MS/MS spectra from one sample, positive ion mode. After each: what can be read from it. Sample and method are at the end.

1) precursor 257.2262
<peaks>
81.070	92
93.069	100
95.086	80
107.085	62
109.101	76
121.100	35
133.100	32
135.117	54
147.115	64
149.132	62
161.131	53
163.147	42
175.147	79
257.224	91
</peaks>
Formula candidates: C19H29+ (score 0.63, explains 62%). Assuming C19H29+: fragments: 175.147 C13H19+, 163.147 C12H19+, 149.132 C11H17+, 135.117 C10H15+, 133.100 C10H13+, 121.100 C9H13+, 109.101 C8H13+, 107.085 C8H11+, 95.086 C7H11+, 93.069 C7H9+, 81.070 C6H9+.

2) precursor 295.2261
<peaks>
55.054	92 <C4H7+>
69.070	100 <C5H9+>
79.054	57 <C6H7+>
81.070	70 <C6H9+>
83.085	66 <C6H11+>
93.070	68 <C7H9+>
95.049	85 <C6H7O+>
95.086	83 <C7H11+>
97.101	57 <C7H13+>
107.085	59 <C8H11+>
109.101	81 <C8H13+>
123.117	60 <C9H15+>
151.111	85 <C10H15O+>
277.215	93 <C18H29O2+ (H2O lost)>
</peaks>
Probably FA 18:3;O, C18H30O3, as [M+H]+.

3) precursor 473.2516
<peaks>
95.085	3 <C7H11+>
133.100	1
135.115	1
157.010	1
162.999	7 <C6H4NaO4+>
181.011	4 <C6H6NaO5+>
199.020	65 <C6H8NaO6+>
200.023	3
217.031	10 <C6H10NaO7+>
257.224	2
289.175	1
297.215	3
339.227	2
473.250	100 <C25H38NaO7+ (precursor)>
</peaks>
C25H38NaO7+; most likely C25H38O7 as [M+Na]+. No structure assigned.
Structure candidates for C25H38O7 [M+Na]+, most likely first: CC12C=CCC1C1CCC3CC(OC4OC(C(=O)O)C(O)C(O)C4O)CCC3(C)C1CC2: 0.50; something else: 0.50

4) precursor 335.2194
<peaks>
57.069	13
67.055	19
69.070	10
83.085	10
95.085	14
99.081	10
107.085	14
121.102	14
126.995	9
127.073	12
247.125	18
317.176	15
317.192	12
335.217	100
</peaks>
By mass alone: 107.085 C8H11+, 99.081 C6H11O+, 95.085 C7H11+, 83.085 C6H11+, 69.070 C5H9+, 57.069 C4H9+.

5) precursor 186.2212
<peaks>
41.039	12 <C3H5+>
43.055	8 <C3H7+>
57.070	38 <C4H9+>
58.074	3
71.928	3
74.096	21 <C4H12N+>
83.929	6
95.915	3
103.012	4
120.971	3
128.141	3
130.159	58 <C8H20N+ (C4H8 lost)>
141.861	4
186.220	100 <C12H28N+ (precursor)>
</peaks>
Tentative composition C12H28N+. This spectrum alone may not be enough to confirm it.

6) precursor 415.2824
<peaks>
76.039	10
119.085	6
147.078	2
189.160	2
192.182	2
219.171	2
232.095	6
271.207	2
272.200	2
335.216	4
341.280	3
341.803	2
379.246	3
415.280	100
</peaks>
Tentative composition C24H40NaO4+.

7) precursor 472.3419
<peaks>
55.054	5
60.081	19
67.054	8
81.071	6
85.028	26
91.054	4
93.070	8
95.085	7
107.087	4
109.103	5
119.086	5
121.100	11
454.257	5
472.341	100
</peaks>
By mass alone: 95.085 C7H11+, 93.070 C7H9+, 91.054 C7H7+, 85.028 C4H5O2+, 67.054 C5H7+, 55.054 C4H7+. Often a marker: 91.054 (benzyl or tropylium), 85.028 (the acylcarnitine marker); isomers are possible.

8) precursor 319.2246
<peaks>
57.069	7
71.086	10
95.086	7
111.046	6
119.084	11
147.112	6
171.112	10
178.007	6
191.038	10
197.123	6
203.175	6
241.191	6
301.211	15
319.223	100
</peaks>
By mass alone: 95.086 C7H11+, 71.086 C5H11+.

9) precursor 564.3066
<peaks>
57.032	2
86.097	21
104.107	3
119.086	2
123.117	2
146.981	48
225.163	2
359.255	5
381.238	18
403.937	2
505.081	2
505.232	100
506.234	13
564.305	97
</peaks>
Formula candidates: C28H48NNaO7P+ (score 0.19, explains 74%). Mass differences fit C3H9N to 505.232. By mass alone: 86.097 C5H12N+. Often a marker: 86.097 (leucine or isoleucine immonium); isomers are possible.

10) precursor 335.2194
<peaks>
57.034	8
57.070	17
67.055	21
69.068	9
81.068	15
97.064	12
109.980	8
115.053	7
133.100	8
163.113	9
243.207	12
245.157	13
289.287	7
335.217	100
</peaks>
By mass alone: 133.100 C10H13+, 115.053 C9H7+, 57.070 C4H9+, 57.034 C3H5O+.

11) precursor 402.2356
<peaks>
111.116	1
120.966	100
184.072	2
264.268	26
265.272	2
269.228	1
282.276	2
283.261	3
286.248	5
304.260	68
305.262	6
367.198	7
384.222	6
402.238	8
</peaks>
Composition C18H38NNaO5P+; not identified further. Much of the strong signal is not assigned to this ion.

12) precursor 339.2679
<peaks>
69.069	7 <C5H9+>
83.086	7 <C6H11+>
93.069	13 <C7H9+>
95.086	18 <C7H11+>
131.083	11
133.100	6 <C10H13+>
137.093	7
159.115	15
177.129	7
185.134	8
201.165	12
237.163	7 <C18H21+>
321.256	100 <C24H33+ (H2O lost)>
339.266	76 <C24H35O+ (precursor)>
</peaks>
Tentative composition C24H35O+.

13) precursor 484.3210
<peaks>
60.081	6 <C3H10N+>
129.048	3
144.100	2
185.096	2
186.105	2
335.247	1
363.246	3
381.254	14
407.273	1
438.269	4
440.271	1
440.329	100 <C24H46N3O2S+ (CO2 lost)>
441.333	9
484.318	9 <C25H46N3O4S+ (precursor)>
</peaks>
Tentative composition C25H46N3O4S+.
Structure candidates for C25H46N3O4S [M]+, most likely first: CCCCCCCCCCCCCCC(Sc1ncc(CC(C(=O)O)[N+](C)(C)C)[nH]1)C(=O)O (in silico): 0.14; something else: 0.86

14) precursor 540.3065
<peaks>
81.066	3
86.096	12 <C5H12N+>
93.069	5 <C7H9+>
100.110	4
129.056	4
146.981	55 <C2H5NaO4P+>
173.040	4
335.258	10 <C21H35O3+>
357.241	9 <C23H33O3+>
364.317	7 <C21H43NNaO2+>
481.232	100 <C23H39NaO7P+ (C3H9N lost)>
482.238	11 <C23H40NaO7P+•>
506.318	4
540.304	89 <C26H48NNaO7P+ (precursor)>
</peaks>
Tentatively the lipid LPC 18:3 (C26H48NO7P, [M+Na]+).

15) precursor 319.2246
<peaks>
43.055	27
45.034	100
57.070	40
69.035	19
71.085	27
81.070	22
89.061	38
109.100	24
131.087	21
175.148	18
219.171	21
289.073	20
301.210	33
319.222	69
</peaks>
By mass alone: 81.070 C6H9+, 57.070 C4H9+, 45.034 C2H5O+.

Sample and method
Species: Homo sapiens
Mass spectrometer: 6545 Q-TOF LC/MS
Study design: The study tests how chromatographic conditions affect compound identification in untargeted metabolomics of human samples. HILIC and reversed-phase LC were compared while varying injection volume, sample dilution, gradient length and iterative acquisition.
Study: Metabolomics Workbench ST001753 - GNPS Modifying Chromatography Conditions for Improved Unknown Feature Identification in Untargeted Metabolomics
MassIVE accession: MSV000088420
